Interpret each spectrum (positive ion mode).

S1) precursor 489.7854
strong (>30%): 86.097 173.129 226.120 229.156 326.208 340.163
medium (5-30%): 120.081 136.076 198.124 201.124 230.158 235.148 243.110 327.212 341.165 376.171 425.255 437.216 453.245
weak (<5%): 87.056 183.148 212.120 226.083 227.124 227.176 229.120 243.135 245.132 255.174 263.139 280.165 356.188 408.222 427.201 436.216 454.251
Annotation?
Low-mass fragments fit 136.076 C8H10NO+, 120.081 C8H10N+, 86.097 C5H12N+. Commonly read as 86.097 (leucine or isoleucine immonium), though other structures fit. Observed at 2.8 min.

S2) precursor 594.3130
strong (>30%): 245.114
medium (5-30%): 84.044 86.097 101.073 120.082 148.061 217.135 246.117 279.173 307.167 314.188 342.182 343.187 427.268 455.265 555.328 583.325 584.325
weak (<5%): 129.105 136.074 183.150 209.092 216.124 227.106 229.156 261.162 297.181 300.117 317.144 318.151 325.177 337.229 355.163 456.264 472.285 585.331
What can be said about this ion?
Low-mass fragments fit 120.082 C8H10N+, 84.044 C4H6NO+. Observed at 2.8 min.

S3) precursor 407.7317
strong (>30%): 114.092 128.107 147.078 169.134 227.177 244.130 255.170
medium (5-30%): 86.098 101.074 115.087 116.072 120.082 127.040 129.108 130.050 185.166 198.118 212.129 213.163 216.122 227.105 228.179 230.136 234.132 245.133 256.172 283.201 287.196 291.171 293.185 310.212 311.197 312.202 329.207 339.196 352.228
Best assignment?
Low-mass fragments fit 130.050 C5H8NO3+, 128.107 C7H14NO+, 120.082 C8H10N+, 115.087 C5H11N2O+, 114.092 C6H12NO+. Observed at 2.8 min.

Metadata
Instrument: maXis
Study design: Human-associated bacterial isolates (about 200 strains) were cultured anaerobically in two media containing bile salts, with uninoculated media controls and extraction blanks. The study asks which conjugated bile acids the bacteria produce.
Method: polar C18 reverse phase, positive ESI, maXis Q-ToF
Run type: medium control
Extract: methanol
Time: 72 h anaerobic incubation
Study: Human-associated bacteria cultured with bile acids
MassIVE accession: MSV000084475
